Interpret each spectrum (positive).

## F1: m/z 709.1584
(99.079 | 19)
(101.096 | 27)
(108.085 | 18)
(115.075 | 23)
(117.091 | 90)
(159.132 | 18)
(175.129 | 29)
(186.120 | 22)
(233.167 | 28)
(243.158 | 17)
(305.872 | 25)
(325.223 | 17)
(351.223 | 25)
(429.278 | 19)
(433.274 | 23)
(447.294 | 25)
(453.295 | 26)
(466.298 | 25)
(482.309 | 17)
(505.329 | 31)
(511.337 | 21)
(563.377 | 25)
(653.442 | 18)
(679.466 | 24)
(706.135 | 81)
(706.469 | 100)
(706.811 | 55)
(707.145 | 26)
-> Small ions: 117.091 C6H13O2+, 115.075 C6H11O2+, 101.096 C6H13O+. Retention time: 9.5 min.

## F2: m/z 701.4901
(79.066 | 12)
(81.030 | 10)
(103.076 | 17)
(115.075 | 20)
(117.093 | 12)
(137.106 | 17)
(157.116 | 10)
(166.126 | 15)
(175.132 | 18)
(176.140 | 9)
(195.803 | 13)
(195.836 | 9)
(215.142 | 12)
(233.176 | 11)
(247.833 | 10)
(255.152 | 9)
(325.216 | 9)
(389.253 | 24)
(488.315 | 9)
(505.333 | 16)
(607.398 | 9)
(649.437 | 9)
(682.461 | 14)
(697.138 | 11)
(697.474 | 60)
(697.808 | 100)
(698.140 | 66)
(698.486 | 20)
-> Small ions: 115.075 C6H11O2+, 103.076 C5H11O2+. Retention time: 9.5 min.

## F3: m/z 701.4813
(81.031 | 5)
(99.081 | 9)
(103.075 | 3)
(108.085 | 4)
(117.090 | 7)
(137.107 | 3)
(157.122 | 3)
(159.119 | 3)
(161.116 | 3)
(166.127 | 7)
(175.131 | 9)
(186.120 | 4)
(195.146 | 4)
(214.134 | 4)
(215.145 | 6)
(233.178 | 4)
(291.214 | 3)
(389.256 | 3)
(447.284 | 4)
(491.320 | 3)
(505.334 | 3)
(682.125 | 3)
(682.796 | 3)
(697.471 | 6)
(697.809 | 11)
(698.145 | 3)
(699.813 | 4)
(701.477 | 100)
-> Small ions: 157.122 C9H17O2+, 137.107 C8H13N2+, 99.081 C6H11O+. Retention time: 9.6 min.
